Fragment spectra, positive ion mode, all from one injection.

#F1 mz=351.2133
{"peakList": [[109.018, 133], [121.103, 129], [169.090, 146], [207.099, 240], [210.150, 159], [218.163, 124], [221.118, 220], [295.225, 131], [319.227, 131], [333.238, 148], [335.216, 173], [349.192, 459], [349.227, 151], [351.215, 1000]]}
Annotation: Tentative composition C20H31O5+. A better scan would help confirm this. Much of the strong signal is not assigned to this ion. Retention 5.4 min.

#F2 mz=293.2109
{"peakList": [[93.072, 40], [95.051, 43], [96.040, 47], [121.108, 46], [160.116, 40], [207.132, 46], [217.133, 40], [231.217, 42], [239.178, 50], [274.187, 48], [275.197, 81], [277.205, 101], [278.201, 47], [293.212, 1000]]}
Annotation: Tentative composition C18H29O3+. A better scan would help confirm this. Retention 5.5 min.

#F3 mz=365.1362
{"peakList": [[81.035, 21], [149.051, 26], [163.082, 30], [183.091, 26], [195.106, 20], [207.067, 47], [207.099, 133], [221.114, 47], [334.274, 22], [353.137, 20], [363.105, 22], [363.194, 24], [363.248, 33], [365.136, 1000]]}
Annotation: Composition C20H22NaO5+; not identified further. This ion alone may not settle the call. Retention 5.5 min.

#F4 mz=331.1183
{"peakList": [[105.033, 107, "C7H5O+"], [121.029, 182, "C7H5O2+"], [149.061, 1000, "C9H9O2+"], [150.062, 45], [165.055, 835, "C9H9O3+"], [166.057, 80]]}
Annotation: C18H19O6+; most likely C18H18O6 as [M+H]+. No structure assigned. Class: Benzene and substituted derivatives. A better scan would help confirm this. Retention 5.6 min.
Structure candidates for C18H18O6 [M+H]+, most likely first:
O=C(OCCOCCOC(=O)c1ccc(O)cc1)c1ccccc1 (in silico), p=0.07
O=C(OCCOCCOC(=O)c1ccccc1O)c1ccccc1 (in silico), p=0.04
other, p=0.89

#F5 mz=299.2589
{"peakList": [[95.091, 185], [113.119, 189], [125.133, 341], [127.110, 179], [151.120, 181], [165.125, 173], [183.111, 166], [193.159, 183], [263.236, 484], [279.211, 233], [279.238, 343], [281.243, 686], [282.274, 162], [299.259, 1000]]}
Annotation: Composition C18H35O3+; not identified further. A better scan would help confirm this. Much of the strong signal is not assigned to this ion. Retention 5.6 min.

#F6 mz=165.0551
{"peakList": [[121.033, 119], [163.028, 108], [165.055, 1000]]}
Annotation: Tentative composition C9H9O3+. A better scan would help confirm this. Retention 5.6 min.

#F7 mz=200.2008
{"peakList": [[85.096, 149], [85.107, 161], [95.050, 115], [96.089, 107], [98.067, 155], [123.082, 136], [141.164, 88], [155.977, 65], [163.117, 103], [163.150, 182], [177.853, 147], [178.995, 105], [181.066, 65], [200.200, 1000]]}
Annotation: Tentative composition C12H26NO+. A better scan would help confirm this. Much of the strong signal is not assigned to this ion. Retention 5.6 min.

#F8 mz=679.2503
{"peakList": [[335.220, 26], [337.104, 690], [337.225, 25], [338.029, 22], [338.106, 123], [339.113, 31], [363.212, 24], [365.135, 1000], [365.200, 24], [365.236, 29], [366.137, 252], [367.148, 52], [367.214, 40, "C20H31O6+"], [367.242, 31]]}
Annotation: C38H40NaO10+; most likely C19H20O5 as [2M+Na]+. No structure assigned. This ion alone may not settle the call. Retention 5.6 min.

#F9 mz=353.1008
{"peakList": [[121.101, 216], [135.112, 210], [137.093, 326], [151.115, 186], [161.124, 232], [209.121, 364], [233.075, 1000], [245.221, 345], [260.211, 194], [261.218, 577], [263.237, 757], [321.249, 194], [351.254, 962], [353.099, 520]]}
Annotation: Tentative composition C18H18NaO6+. A better scan would help confirm this. Much of the strong signal is not assigned to this ion. Retention 5.6 min.

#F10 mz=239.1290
{"peakList": [[98.920, 39], [99.044, 46, "C5H7O2+"], [105.033, 223, "C7H5O+"], [109.104, 93], [117.075, 35], [117.093, 101], [123.042, 55], [163.031, 42], [163.077, 1000, "C10H11O2+ loss of C3H8O2"], [164.077, 54], [165.119, 40], [221.007, 54], [221.212, 36], [222.195, 30]]}
Annotation: C13H19O4+; most likely C13H18O4 as [M+H]+. No structure assigned. Class: Benzene and substituted derivatives. A better scan would help confirm this. Retention 5.7 min.
Structure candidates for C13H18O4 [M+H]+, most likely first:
1-(2-hydroxypropoxy)propan-2-yl benzoate, CC(O)COCC(C)OC(=O)c1ccccc1, p=0.17
1-(1-hydroxypropan-2-yloxy)propan-2-yl benzoate, CC(CO)OCC(C)OC(=O)c1ccccc1, p=0.08
2-(2-hydroxypropoxy)propyl benzoate, CC(O)COC(C)COC(=O)c1ccccc1, p=0.08
3-(3-hydroxypropoxy)propyl benzoate, O=C(OCCCOCCCO)c1ccccc1, p=0.05
2-(1-hydroxypropan-2-yloxy)propyl benzoate, CC(CO)OC(C)COC(=O)c1ccccc1, p=0.04
other, p=0.58

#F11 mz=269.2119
{"peakList": [[95.089, 84], [109.101, 82, "C8H13+"], [113.097, 141, "C7H13O+"], [141.121, 130], [155.106, 1000, "C9H15O2+"], [156.109, 182], [169.124, 64, "C10H17O2+"], [223.210, 341], [224.196, 64], [233.191, 149, "C16H25O+ loss of 2 H2O"], [251.169, 167], [251.201, 745, "C16H27O2+ loss of H2O"], [252.201, 95], [269.210, 148, "C16H29O3+ precursor"]]}
Annotation: Tentative composition C16H29O3+. Retention 5.7 min.
Structure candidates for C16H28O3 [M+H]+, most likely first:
Pseudopyronine A, CCCCCCC1=C(O)CC(CCCCC)OC1=O, p=0.07
6-undecyloxane-2,3-dione, CCCCCCCCCCCC1CCC(=O)C(=O)O1, p=0.03
other, p=0.90

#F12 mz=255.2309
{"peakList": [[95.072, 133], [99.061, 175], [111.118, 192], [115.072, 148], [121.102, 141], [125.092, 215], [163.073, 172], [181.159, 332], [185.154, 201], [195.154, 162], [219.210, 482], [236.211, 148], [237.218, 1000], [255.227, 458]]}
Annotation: Composition C16H31O2+; not identified further. Retention 5.7 min.

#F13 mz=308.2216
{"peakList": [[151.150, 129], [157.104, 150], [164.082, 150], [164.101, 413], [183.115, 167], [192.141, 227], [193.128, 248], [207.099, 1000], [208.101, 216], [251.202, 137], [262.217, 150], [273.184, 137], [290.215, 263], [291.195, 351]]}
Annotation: Tentative composition C18H30NO3+. Much of the strong signal is not assigned to this ion. Retention 5.7 min.

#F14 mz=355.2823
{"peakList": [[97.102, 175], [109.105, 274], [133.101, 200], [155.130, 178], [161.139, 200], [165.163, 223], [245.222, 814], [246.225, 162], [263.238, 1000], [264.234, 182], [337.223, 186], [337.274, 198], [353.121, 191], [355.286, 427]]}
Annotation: Probably MG 18:2, C21H38O4, as [M+H]+. Much of the strong signal is not assigned to this ion. Retention 5.7 min.

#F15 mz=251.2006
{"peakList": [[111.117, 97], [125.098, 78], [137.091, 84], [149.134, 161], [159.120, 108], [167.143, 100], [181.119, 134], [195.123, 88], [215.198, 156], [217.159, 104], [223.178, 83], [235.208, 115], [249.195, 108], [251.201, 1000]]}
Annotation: Tentative composition C16H27O2+. A better scan would help confirm this. Retention 5.7 min.

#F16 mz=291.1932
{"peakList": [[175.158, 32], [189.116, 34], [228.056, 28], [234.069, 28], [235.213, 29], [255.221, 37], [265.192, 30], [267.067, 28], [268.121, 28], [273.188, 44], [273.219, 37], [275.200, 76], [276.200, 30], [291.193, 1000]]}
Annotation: Tentative composition C18H27O3+. A better scan would help confirm this. Retention 5.7 min.

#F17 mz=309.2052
{"peakList": [[125.101, 57], [165.116, 54], [193.123, 1000, "C12H17O2+"], [194.126, 131], [207.102, 131, "C12H15O3+"], [247.212, 71], [263.202, 53, "C17H27O2+ loss of CH2O2"], [273.187, 53, "C18H25O2+ loss of 2 H2O"], [275.205, 121], [290.221, 54], [291.200, 181], [292.206, 66], [293.213, 422], [309.202, 136]]}
Annotation: Tentative composition C18H29O4+. Retention 5.8 min.

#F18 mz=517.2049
{"peakList": [[105.034, 112, "C7H5O+"], [113.062, 29], [149.060, 1000, "C9H9O2+"], [150.066, 52], [193.043, 29], [193.087, 375, "C11H13O3+"], [194.092, 57], [233.081, 36], [307.118, 324, "C16H19O6+"], [308.123, 54], [325.123, 24], [351.143, 122, "C18H23O7+"], [352.153, 34], [515.295, 25]]}
Annotation: Tentative composition C27H33O10+. Class: Benzene and substituted derivatives. A better scan would help confirm this. Retention 5.8 min.
Structure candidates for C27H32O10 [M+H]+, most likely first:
O=C(CCCC(=O)OCCOCCOC(=O)c1ccccc1)OCCOCCOC(=O)c1ccccc1 (in silico), p=0.12
CC(C)(C(=O)OCCOCCOC(=O)c1ccccc1)C(=O)OCCOCCOC(=O)c1ccccc1 (in silico), p=0.03
other, p=0.85

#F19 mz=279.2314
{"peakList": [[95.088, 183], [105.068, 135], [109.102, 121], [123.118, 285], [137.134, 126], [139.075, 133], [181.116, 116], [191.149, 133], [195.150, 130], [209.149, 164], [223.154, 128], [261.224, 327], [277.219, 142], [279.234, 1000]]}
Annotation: Tentative composition C18H31O2+. Retention 5.8 min.

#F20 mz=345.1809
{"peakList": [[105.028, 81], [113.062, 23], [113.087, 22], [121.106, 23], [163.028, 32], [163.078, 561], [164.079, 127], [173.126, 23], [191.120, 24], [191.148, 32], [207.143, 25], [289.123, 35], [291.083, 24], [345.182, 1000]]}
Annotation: Tentative composition C19H25N2O4+. A better scan would help confirm this. Retention 5.8 min.

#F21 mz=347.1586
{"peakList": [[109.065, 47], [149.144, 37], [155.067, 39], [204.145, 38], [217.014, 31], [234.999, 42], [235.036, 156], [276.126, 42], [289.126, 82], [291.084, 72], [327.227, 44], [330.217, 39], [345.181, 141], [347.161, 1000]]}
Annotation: Tentative composition C14H29NaO6P+. This ion alone may not settle the call. Retention 5.9 min.

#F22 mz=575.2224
{"peakList": [[233.080, 31], [261.110, 492], [262.109, 95], [291.189, 29], [335.222, 27], [337.010, 28], [337.103, 1000, "C18H18NaO5+"], [338.111, 224], [339.106, 40], [365.008, 27], [365.136, 166], [366.145, 50], [572.353, 27], [573.317, 40]]}
Annotation: Tentative composition C31H36NaO9+. Retention 5.9 min.

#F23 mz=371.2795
{"peakList": [[95.088, 81], [123.118, 64, "C9H15+"], [145.077, 78], [187.130, 76], [215.130, 193, "C11H19O4+"], [242.977, 63], [243.116, 80], [243.160, 1000, "C13H23O4+"], [244.080, 57], [244.165, 179], [279.224, 143], [353.244, 84], [353.272, 212, "C21H37O4+ loss of H2O"], [354.255, 65]]}
Annotation: A weak lead: MG 18:2;O, C21H38O5, [M+H]+. A better scan would help confirm this. Retention 5.9 min.

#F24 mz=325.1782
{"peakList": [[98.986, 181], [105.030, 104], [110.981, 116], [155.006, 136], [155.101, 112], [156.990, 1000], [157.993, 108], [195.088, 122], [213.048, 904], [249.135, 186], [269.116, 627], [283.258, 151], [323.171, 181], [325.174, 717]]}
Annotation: Tentative composition C14H30O6P+. A better scan would help confirm this. Retention 5.9 min.

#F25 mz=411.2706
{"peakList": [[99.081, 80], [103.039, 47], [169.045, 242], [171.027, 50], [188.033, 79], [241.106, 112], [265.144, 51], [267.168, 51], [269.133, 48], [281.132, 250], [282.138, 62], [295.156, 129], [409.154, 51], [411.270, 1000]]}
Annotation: Low-mass fragments fit 103.039 C4H7O3+. Retention 5.9 min.

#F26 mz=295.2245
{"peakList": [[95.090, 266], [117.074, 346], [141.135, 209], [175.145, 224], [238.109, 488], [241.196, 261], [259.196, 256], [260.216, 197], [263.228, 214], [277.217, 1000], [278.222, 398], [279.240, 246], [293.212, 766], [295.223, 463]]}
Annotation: Composition C18H31O3+; not identified further. A better scan would help confirm this. Retention 5.9 min.

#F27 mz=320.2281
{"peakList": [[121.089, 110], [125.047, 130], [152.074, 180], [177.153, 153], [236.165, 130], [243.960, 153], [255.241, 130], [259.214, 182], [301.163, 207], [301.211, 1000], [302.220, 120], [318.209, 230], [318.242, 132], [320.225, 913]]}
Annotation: Tentative composition C20H31O3+. What was isolated is the M+1 isotope of that ion. Retention 5.9 min.

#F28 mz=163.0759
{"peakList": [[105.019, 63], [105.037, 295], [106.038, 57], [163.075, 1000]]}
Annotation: Composition C10H11O2+; not identified further. A better scan would help confirm this. Retention 6.0 min.

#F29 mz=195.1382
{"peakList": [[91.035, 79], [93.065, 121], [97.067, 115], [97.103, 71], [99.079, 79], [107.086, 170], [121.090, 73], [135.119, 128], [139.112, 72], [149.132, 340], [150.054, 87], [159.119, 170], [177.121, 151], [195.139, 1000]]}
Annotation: C12H19O2+; most likely C12H18O2 as [M+H]+. No structure assigned. Retention 6.0 min.

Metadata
Species: Homo sapiens
Acquired on: maXis
Sample: material: skin swab; method: reverse phase C18, positive ESI, maXis II; clinical group: deceased; extract: 80% methanol; treatment: decomposition of donor body outdoors
Project: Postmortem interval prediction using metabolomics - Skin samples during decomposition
